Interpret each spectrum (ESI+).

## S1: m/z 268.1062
  120.0809/259 C8H10N+
  121.0872/21
  135.0311/136 C5H3N4O+
  137.0472/21
  152.0571/999 C5H6N5O+
  153.0600/101
  249.1283/21
  268.1042/25 C10H14N5O4+ precursor
ID: [M+H]+ of C10H13N5O4; best candidate, uncertain: 2'-Deoxyguanosine, N=c1nc(O)c2ncn(C3CC(O)C(CO)O3)c2[nH]1. Likely class: Purine nucleosides. tR 1.3 min.
Candidates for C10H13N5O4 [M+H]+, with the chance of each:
  2'-Deoxyguanosine, N=c1nc(O)c2ncn(C3CC(O)C(CO)O3)c2[nH]1: 0.58
  Nc1nc(=O)c2ncn(C3OC(CO)CC3O)c2[nH]1: 0.04
  something else: 0.38

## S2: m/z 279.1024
  84.0437/217 C4H6NO+
  86.0982/117 C5H12N+
  88.0368/120
  97.1036/101
  104.0546/259 C4H10NS+
  116.0670/95
  120.0821/293 C8H10N+
  129.1047/95
  130.0507/296 C5H8NO3+
  133.0298/312 C8H5O2+
  136.0741/151
  142.0539/110
  146.0646/151 C6H12NOS+
  150.0624/687
  156.0783/132
  166.0679/101 C9H12NS+
  168.0623/98
  182.0801/104 C9H12NO3+ (loss of CH7NO2S)
  197.0284/95 C9H9O3S+ (loss of CH10N2O2)
  207.0902/120
  219.1379/176
  234.0818/117 C9H16NO4S+ (loss of CH3NO)
  237.1043/95
  253.1001/145
  260.9080/104
  262.0747/284 C10H16NO5S+ (loss of NH3)
  262.1167/101
  279.0989/999 C10H19N2O5S+ precursor
ID: [M+H]+ of C10H18N2O5S; best candidate, uncertain: gamma-Glutamylmethionine, CSCCC(NC(=O)CCC(N)C(=O)O)C(=O)O. Likely class: Carboxylic acids and derivatives. tR 1.3 min.
Candidates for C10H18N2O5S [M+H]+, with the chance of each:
  gamma-Glutamylmethionine, CSCCC(NC(=O)CCC(N)C(=O)O)C(=O)O: 0.55
  something else: 0.45

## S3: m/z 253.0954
  111.0565/22
  117.0551/77 C5H9O3+
  118.0577/22
  121.0686/25
  136.0638/272
  137.0463/999 C5H5N4O+
  157.1024/23
  161.0820/21
  165.0978/25
  176.0852/21
  186.1295/29
  193.1030/26
  195.1132/105
  197.0909/32
  231.0936/21
  235.1259/22
ID: [M+H]+ of C10H12N4O4; best candidate, uncertain: Deoxyinosine, O=c1[nH]cnc2c1ncn2C1CC(O)C(CO)O1. Likely class: Purine nucleosides. tR 1.3 min.
Candidates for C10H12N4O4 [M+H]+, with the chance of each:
  Deoxyinosine, O=c1[nH]cnc2c1ncn2C1CC(O)C(CO)O1: 0.58
  something else: 0.42

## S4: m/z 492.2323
  86.0933/59
  102.0545/140 C4H8NO2+
  120.0810/61 C8H10N+
  127.0510/56 C5H7N2O2+
  147.0756/52
  153.0689/86 C12H9+
  165.1018/52 C9H13N2O+
  166.0899/133
  171.0759/110 C7H11N2O3+
  171.1153/100 C8H15N2O2+
  189.0903/91
  190.0961/51
  199.0743/52
  203.1051/62
  217.0855/383 C13H13O3+
  217.1254/51 C14H17O2+
  227.0679/61 C9H11N2O5+
  228.0978/68 C9H14N3O4+
  229.1216/68
  256.0979/51 C15H14NO3+
  258.1467/126
  274.1080/79
  361.1455/76
  387.1827/92
  474.2206/90 C19H32N5O9+ (loss of H2O)
  490.2256/96
  490.2921/69
  492.2318/999
ID: Ion C19H34N5O10+, likely [M+H]+ of C19H33N5O10; structure open. Likely class: Polypeptides. A better scan would help confirm this. tR 1.3 min.

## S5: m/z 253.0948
  84.0792/23
  117.0603/46
  120.0415/23
  136.0629/179
  137.0465/999 C5H5N4O+
  138.0476/35
  147.1113/30
  195.1152/103
ID: [M+H]+ of C10H12N4O4; best candidate, uncertain: Deoxyinosine, O=c1[nH]cnc2c1ncn2C1CC(O)C(CO)O1. Likely class: Purine nucleosides. tR 1.3 min.
Candidates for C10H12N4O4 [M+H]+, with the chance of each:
  Deoxyinosine, O=c1[nH]cnc2c1ncn2C1CC(O)C(CO)O1: 0.59
  something else: 0.41

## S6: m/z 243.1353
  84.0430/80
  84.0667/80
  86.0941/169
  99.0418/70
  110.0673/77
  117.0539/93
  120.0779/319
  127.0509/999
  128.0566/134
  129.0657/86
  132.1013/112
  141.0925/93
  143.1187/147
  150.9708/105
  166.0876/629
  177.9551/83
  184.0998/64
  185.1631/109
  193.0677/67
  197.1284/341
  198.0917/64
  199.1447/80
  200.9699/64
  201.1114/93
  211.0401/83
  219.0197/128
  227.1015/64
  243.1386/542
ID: Mass differences fit CH2O2 to 197.1284. Fragments with one fitting formula: 117.0539 C5H9O3+. tR 1.3 min.

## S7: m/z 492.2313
  86.0961/141 C5H12N+
  120.0777/45 C3H10N3O2+
  126.0594/52
  127.0540/67 C10H7+
  145.0586/39
  159.0278/77
  166.0886/91 C9H12NO2+
  171.1118/39
  189.0872/179 C7H13N2O4+
  203.0998/44
  217.0842/248
  217.1198/44 C9H17N2O4+
  235.0985/41
  242.1025/48
  247.1299/156 C10H19N2O5+
  256.0921/92
  274.1099/44
  343.1238/39 C13H19N4O7+
  361.1344/76 C13H21N4O8+
  379.1505/60
  387.1900/122 C16H27N4O7+
  388.1883/42 C15H26N5O7+
  473.1823/40
  474.2178/88 C19H32N5O9+ (loss of H2O)
  489.2725/46
  490.2022/50
  490.2535/66
  492.2314/999 C19H34N5O10+ precursor
ID: Ion C19H34N5O10+, likely [M+H]+ of C19H33N5O10; structure open. Likely class: Polypeptides. A better scan would help confirm this. tR 1.3 min.

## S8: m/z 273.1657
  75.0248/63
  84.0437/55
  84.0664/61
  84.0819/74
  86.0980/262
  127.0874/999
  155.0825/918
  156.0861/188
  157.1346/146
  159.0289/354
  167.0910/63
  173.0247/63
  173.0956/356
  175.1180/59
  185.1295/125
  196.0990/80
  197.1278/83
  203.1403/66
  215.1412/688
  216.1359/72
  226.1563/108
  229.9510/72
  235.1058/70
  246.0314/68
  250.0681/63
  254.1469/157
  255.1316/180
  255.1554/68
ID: Fragments with one fitting formula: 86.0980 C5H12N+, 84.0819 C5H10N+. tR 1.3 min.

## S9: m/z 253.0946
  86.0917/25
  117.0544/44 C5H9O3+
  119.0361/32
  120.0832/20
  124.0846/20
  136.0618/122 C4H10NO4+
  137.0466/999 C5H5N4O+
  138.0513/37
  177.0094/21
  183.0824/26
  195.1143/85
  215.0714/21
ID: [M+H]+ of C10H12N4O4; best candidate, uncertain: Deoxyinosine, O=c1[nH]cnc2c1ncn2C1CC(O)C(CO)O1. Likely class: Purine nucleosides. tR 1.3 min.
Candidates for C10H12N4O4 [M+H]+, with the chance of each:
  Deoxyinosine, O=c1[nH]cnc2c1ncn2C1CC(O)C(CO)O1: 0.59
  something else: 0.41

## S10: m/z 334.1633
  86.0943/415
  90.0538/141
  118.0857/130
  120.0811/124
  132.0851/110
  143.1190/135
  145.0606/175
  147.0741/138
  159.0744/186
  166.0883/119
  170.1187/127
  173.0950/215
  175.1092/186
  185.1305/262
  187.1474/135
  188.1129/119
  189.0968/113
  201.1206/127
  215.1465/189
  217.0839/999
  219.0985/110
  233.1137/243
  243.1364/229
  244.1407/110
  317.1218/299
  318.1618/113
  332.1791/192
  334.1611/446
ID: Fragments with one fitting formula: 118.0857 C5H12NO2+, 90.0538 C3H8NO2+. tR 1.4 min.

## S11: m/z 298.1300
  104.0433/98
  120.0815/257 C8H10N+
  121.0728/72
  131.0659/143
  132.0818/72 C9H10N+
  144.0842/101
  145.0872/72 C7H13O3+
  149.0801/169 C6H13O4+
  159.0768/81
  162.0913/130 C10H12NO+
  164.0792/91
  167.0901/98 C6H15O5+
  217.1357/98
  231.1322/85
  234.1141/430 C13H16NO3+ (loss of CH2O2 + H2O)
  235.1176/342
  239.2377/85
  241.0463/127
  245.1044/78 C11H17O6+ (loss of C3H3N)
  260.1230/94
  262.1099/390 C14H16NO4+ (loss of 2 H2O)
  263.1146/85
  275.2243/81
  280.1194/999 C14H18NO5+ (loss of H2O)
  281.0735/78
  281.1212/358
  296.1549/88
  298.1335/410
ID: Best ion formula, uncertain: C14H20NO6+. tR 1.4 min.
Candidates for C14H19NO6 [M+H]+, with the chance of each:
  CC1=C(C(=O)O)C(CCCCC(=O)O)C(C(=O)O)=C(C)N1: 0.14
  COc1ccc(C=NC2C(O)OC(CO)C(O)C2O)cc1: 0.04
  something else: 0.82

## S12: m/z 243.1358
  84.0443/280 C4H6NO+
  86.0961/416 C5H12N+
  99.0459/63 C5H7O2+
  114.0635/63
  116.0741/134
  127.0499/999 C5H7N2O2+
  129.1039/78 C6H13N2O+
  132.1058/245
  155.0820/63 C7H11N2O2+ (loss of C4H8O2)
  156.0792/68
  166.0897/199
  173.9899/63
  182.0973/95
  185.1386/105
  187.1087/105 C8H15N2O3+ (loss of C3H4O)
  197.1311/229 C10H17N2O2+ (loss of CH2O2)
  197.1699/90
  199.0907/124
  200.1214/63
  212.0879/61
  221.0766/61
  221.1458/68
  226.0140/73
  226.1358/78
  229.2285/63
  233.1263/83
  234.9915/92
  243.1362/513 C11H19N2O4+ precursor
ID: Ion C11H19N2O4+, likely [M+H]+ of C11H18N2O4; structure open. A better scan would help confirm this. tR 1.4 min.

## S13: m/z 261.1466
  84.0436/113 C4H6NO+
  86.0957/168 C5H12N+
  101.0693/25
  115.0889/24
  129.0656/32
  132.1023/224 C6H14NO2+
  143.0834/22
  143.1189/50 C7H15N2O+
  157.1379/44
  171.1135/81 C8H15N2O2+ (loss of C3H6O3)
  185.1280/41 C9H17N2O2+ (loss of C2H4O3)
  189.1239/21
  196.1483/36
  197.1298/362 C10H17N2O2+ (loss of CH2O2 + H2O)
  198.1287/21
  225.1275/49
  242.1516/224
  243.1359/999 C11H19N2O4+ (loss of H2O)
  244.1364/100
  261.1460/142 C11H21N2O5+ precursor
ID: Tentatively Glu-Leu, CC(C)CC(NC(=O)C(N)CCC(=O)O)C(=O)O or a related isomer (C11H20N2O5, [M+H]+). Likely class: Carboxylic acids and derivatives. tR 1.4 min.
Candidates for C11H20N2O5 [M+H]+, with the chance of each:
  Glu-Leu, CC(C)CC(NC(=O)C(N)CCC(=O)O)C(=O)O: 0.18
  glutamylisoleucine, CCC(C)C(NC(=O)C(N)CCC(=O)O)C(=O)O: 0.14
  gamma-Glutamylleucine, CC(C)CC(NC(=O)CCC(N)C(=O)O)C(=O)O: 0.05
  something else: 0.63

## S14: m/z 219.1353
  86.0950/203 C5H12N+
  110.0711/60
  116.0262/58
  132.1010/318 C6H14NO2+ (loss of C3H5NO2)
  133.1067/44
  136.0776/64 C8H10NO+ (loss of CH9NO3)
  140.0033/50
  146.0560/24
  152.0816/48
  158.0126/60
  158.0611/92
  161.0941/62 C6H13N2O3+ (loss of C3H6O)
  167.0905/44
  173.0385/40
  173.1297/189 C8H17N2O2+ (loss of CH2O2)
  174.0558/54
  175.0261/52
  193.0049/52
  195.0216/40
  201.1218/205 C9H17N2O3+ (loss of H2O)
  202.1274/22
  203.1245/30
  219.1352/999 C9H19N2O4+ precursor
ID: Tentatively Serylleucine, CC(C)CC(NC(=O)C(N)CO)C(=O)O or a related isomer (C9H18N2O4, [M+H]+). Likely class: Carboxylic acids and derivatives. tR 1.4 min.
Candidates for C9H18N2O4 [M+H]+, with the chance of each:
  Serylleucine, CC(C)CC(NC(=O)C(N)CO)C(=O)O: 0.60
  CC(C)CC(NC(=O)C(O)CN)C(=O)O: 0.06
  something else: 0.34

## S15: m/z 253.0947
  86.0960/27
  99.0458/26
  110.0351/22
  117.0522/44
  119.0358/34
  126.0583/22
  129.1022/39
  136.0625/41 C4H10NO4+
  137.0467/999 C5H5N4O+
  138.0494/65
  167.1172/60
  170.0565/26
  171.0773/22
  194.1363/30
  195.1148/143
  237.1331/29
ID: [M+H]+ of C10H12N4O4; best candidate, uncertain: Deoxyinosine, O=c1[nH]cnc2c1ncn2C1CC(O)C(CO)O1. Likely class: Purine nucleosides. tR 1.4 min.
Candidates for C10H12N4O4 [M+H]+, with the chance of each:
  Deoxyinosine, O=c1[nH]cnc2c1ncn2C1CC(O)C(CO)O1: 0.56
  something else: 0.44

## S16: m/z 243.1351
  81.0316/220
  82.0647/200 C5H8N+
  84.0796/130 C5H10N+
  86.0737/110
  86.0964/819 C5H12N+
  114.0605/130
  116.0688/170
  121.0848/125 C5H13O3+
  127.0491/889 C5H7N2O2+
  127.0889/150 C6H11N2O+
  128.0698/120 C6H10NO2+
  129.0658/160 C5H9N2O2+
  131.0498/115 C9H7O+
  132.1061/160
  146.0261/110
  147.1151/310 C6H15N2O2+ (loss of C5H4O2)
  159.0780/120 C6H11N2O3+ (loss of C5H8O)
  166.0874/804 C9H12NO2+ (loss of C2H7NO2)
  181.0762/165
  181.1437/210
  195.1155/110 C10H15N2O2+ (loss of CH4O2)
  197.1281/524 C10H17N2O2+ (loss of CH2O2)
  218.9784/140
  229.0546/115
  234.1212/130
  239.0499/115
  241.1600/165
  243.1354/999 C11H19N2O4+ precursor
ID: Best ion formula, uncertain: C11H19N2O4+. Likely class: Carboxylic acids and derivatives. tR 1.4 min.

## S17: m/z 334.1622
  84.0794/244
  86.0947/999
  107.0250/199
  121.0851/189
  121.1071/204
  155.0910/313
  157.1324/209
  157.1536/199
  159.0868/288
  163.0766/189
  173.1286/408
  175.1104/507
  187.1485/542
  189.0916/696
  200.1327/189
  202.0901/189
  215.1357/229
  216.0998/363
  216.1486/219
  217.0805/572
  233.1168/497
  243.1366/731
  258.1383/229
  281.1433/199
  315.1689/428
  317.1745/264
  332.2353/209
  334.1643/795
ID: Fragments with one fitting formula: 121.0851 C5H13O3+, 84.0794 C5H10N+. tR 1.4 min.

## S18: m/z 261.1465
  84.0432/179 C4H6NO+
  86.0959/238 C5H12N+
  102.0563/56 C4H8NO2+
  113.9368/22
  129.0662/71 C5H9N2O2+
  132.1024/313 C6H14NO2+
  143.1184/149 C7H15N2O+
  157.1323/24
  165.1575/21
  171.1150/66 C8H15N2O2+ (loss of C3H6O3)
  176.0263/24
  185.1297/21
  187.1462/27
  197.0945/20
  197.1298/546 C10H17N2O2+ (loss of CH2O2 + H2O)
  198.1308/81
  215.1420/20
  220.9305/21
  225.0025/20
  225.1254/40
  241.0938/20
  242.1508/310
  243.1354/999 C11H19N2O4+ (loss of H2O)
  243.7818/22
  244.1375/158
  245.1450/29
  261.1441/161 C11H21N2O5+ precursor
ID: Tentatively Glu-Leu, CC(C)CC(NC(=O)C(N)CCC(=O)O)C(=O)O or a related isomer (C11H20N2O5, [M+H]+). Likely class: Carboxylic acids and derivatives. tR 1.4 min.
Candidates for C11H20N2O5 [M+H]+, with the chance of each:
  Glu-Leu, CC(C)CC(NC(=O)C(N)CCC(=O)O)C(=O)O: 0.18
  glutamylisoleucine, CCC(C)C(NC(=O)C(N)CCC(=O)O)C(=O)O: 0.14
  gamma-Glutamylleucine, CC(C)CC(NC(=O)CCC(N)C(=O)O)C(=O)O: 0.05
  something else: 0.63

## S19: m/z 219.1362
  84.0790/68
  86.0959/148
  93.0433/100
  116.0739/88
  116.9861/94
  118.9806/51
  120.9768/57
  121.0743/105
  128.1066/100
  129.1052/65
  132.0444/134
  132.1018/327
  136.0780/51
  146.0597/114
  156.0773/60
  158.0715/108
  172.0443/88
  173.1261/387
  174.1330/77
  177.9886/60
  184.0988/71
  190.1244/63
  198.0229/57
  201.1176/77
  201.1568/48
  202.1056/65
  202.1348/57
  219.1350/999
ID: Best ion formula, uncertain: C9H19N2O4+. tR 1.4 min.

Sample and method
Source: Mus musculus
Acquired on: maXis
Preparation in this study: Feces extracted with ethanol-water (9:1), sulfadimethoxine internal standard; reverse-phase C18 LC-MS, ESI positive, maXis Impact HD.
This injection: health: SI, NASH, obese; antibiotics: none; material: feces; method: reverse phase C18, ESI positive, maXis Impact HD; strain: C57Bl/6; time: 11 months; treatment: high-fat diet; extract: ethanol-water (9:1)
Study: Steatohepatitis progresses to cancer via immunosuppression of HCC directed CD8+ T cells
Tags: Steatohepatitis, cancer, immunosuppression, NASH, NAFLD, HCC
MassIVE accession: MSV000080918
